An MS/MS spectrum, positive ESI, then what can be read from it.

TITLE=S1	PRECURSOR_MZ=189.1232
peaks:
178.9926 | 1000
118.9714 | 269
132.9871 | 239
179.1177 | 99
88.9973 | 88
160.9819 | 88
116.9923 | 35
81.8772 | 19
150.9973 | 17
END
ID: Composition C8H17N2O3+; not identified further. Some main peaks are unassigned, so the spectrum may be mixed.
